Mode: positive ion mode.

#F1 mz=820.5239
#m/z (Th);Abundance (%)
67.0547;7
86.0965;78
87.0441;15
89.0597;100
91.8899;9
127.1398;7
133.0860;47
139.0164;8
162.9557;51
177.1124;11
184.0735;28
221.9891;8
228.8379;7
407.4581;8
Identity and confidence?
Low-mass fragments fit 133.0860 C6H13O3+, 89.0597 C4H9O2+, 87.0441 C4H7O2+, 86.0965 C5H12N+, 67.0547 C5H7+. Eluted at 345 s.

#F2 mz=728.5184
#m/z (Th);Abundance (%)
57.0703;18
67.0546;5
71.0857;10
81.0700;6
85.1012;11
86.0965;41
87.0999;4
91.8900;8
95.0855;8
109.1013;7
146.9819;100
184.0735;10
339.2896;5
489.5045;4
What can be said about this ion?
Tentative composition C38H76NNaO8P+. Eluted at 390 s.
Peak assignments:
  57.0703: C4H9+
  67.0546: C5H7+
  71.0857: C5H11+
  81.0700: C6H9+
  85.1012: C6H13+
  86.0965: C5H12N+
  95.0855: C7H11+
  109.1013: C8H13+
  146.9819: C2H5NaO4P+
  339.2896: C21H39O3+
  489.5045: C34H65O+

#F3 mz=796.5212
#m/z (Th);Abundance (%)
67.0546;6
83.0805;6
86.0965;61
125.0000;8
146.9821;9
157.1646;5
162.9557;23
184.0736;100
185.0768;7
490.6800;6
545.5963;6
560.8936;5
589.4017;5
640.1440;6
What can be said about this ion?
Low-mass fragments fit 86.0965 C5H12N+, 67.0546 C5H7+. Eluted at 421 s.

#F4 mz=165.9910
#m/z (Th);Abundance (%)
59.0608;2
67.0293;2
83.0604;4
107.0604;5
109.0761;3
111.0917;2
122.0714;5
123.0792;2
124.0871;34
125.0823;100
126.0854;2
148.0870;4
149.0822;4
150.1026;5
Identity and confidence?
Unknown. Eluted at 460 s.

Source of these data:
Organism: Mus sp.
Instrument: Q Exactive
Material: small intestine lumen contents
Title: Mice GI lumen contents
Keywords: Metabolomics, Mice, Mice GI contents
